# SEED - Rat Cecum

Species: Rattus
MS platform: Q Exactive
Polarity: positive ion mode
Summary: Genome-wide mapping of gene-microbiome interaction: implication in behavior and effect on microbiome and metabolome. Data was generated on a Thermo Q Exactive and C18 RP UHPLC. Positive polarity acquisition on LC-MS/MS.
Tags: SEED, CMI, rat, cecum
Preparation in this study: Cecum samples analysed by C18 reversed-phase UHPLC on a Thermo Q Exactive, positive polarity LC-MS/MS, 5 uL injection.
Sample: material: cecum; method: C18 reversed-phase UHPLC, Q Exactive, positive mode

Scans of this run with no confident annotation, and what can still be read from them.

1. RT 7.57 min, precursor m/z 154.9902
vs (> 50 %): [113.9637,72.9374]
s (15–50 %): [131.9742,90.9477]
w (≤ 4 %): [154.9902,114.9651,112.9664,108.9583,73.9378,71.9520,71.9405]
Likely inorganic or metal-containing ion.

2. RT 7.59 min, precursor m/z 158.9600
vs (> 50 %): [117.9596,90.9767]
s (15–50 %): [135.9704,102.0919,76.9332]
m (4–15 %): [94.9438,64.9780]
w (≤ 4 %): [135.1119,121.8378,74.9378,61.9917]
Likely inorganic or metal-containing ion.

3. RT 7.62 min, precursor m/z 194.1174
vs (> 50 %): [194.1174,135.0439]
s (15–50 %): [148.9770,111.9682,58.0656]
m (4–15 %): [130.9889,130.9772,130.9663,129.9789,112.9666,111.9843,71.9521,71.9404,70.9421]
Ion C11H16NO2+, likely [M]+ of C11H16NO2; structure open.

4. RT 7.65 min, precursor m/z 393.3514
vs (> 50 %): [393.3518 [C29H45+ (precursor)],159.1168 [C12H15+]]
s (15–50 %): [187.1472 [C14H19+],163.1482 [C12H19+],109.1011 [C8H13+],95.0855 [C7H11+],81.0698 [C6H9+]]
m (4–15 %): [215.1787 [C16H23+],201.1640 [C15H21+],177.1642 [C13H21+],149.1326 [C11H17+],145.1008 [C11H13+],135.1160 [C10H15+],119.0856 [C9H11+]]
Best ion formula, uncertain: C29H45+.
Possible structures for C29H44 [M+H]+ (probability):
- Cc1ccc2c(c1C)CCC1C2(C)CCC2C3(C)CCCC(C)(C)C3CCC12C 0.12
- not listed 0.88

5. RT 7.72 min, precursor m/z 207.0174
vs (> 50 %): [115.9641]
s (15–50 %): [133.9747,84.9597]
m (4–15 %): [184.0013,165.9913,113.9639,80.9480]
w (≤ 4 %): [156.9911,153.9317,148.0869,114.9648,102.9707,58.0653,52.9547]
Likely inorganic or metal-containing ion.

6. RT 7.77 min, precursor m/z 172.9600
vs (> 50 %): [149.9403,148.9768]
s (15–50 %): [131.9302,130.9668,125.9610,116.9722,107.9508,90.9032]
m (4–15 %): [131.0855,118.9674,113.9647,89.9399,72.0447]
Likely inorganic or metal-containing ion.

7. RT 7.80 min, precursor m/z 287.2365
vs (> 50 %): [287.2360 [C20H31O+ (precursor)]]
s (15–50 %): [269.2264 [C20H29+ (H2O lost)]]
m (4–15 %): [167.0038,159.1164 [C12H15+],158.8522,105.0699 [C8H9+],75.9356,67.0541 [C5H7+],53.0696]
Composition C20H31O+; not identified further.
Possible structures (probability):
- Drostanolone, CC1CC2(C)C(CCC3C4CCC(O)C4(C)CCC32)CC1=O as [M+H-H2O]+ 0.28
- C=C1CC23CC1CCC2C1(C)CCCC2(C)COC(C3)C21 as [M+H]+ 0.05
- C=C1CCC2C3CCC4CC(O)CCC4(C)C3=CCC12C as [M+H]+ 0.03
- not listed 0.64

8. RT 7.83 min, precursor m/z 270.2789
vs (> 50 %): [270.2790 [C17H36NO+ (precursor)]]
s (15–50 %): [158.1540 [C9H20NO+]]
m (4–15 %): [188.0564,158.9061,136.9198,135.0313,117.0143,71.0859 [C5H11+],57.0704 [C4H9+]]
Ion C17H36NO+, likely [M+H]+ of C17H35NO; structure open. A better scan would help confirm this.
Possible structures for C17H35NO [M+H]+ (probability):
- N-octylnonanamide, CCCCCCCCNC(=O)CCCCCCCC 0.30
- 7-methyl-N-octyloctanamide, CCCCCCCCNC(=O)CCCCCC(C)C 0.13
- N,N-dioctylformamide, CCCCCCCCN(C=O)CCCCCCCC 0.03
- not listed 0.54

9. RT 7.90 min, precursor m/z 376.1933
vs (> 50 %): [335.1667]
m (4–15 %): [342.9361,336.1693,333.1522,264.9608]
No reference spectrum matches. Formula candidates: C21H30NO3S+ (62% of fragment height).

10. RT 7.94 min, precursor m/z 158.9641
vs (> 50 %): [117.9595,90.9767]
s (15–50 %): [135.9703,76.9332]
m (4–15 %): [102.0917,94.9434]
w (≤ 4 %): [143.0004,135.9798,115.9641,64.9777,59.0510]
Likely inorganic or metal-containing ion.

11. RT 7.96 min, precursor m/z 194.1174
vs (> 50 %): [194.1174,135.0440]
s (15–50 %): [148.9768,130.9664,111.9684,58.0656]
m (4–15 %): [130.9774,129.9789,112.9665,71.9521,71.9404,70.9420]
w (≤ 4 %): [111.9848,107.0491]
Ion C11H16NO2+, likely [M]+ of C11H16NO2; structure open.

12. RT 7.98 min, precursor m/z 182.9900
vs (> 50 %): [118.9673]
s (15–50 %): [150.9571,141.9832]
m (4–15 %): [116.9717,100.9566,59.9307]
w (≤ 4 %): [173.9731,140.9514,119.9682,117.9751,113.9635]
Likely inorganic or metal-containing ion.

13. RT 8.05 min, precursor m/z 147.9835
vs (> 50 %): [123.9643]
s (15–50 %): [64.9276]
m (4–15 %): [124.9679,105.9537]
Likely inorganic or metal-containing ion.

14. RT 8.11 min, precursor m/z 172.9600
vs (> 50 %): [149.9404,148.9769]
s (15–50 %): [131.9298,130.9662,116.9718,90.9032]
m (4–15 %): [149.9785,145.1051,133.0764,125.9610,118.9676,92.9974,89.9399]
Likely inorganic or metal-containing ion.

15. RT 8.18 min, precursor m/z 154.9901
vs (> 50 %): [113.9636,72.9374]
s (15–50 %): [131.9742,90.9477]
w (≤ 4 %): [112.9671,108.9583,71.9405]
Likely inorganic or metal-containing ion.
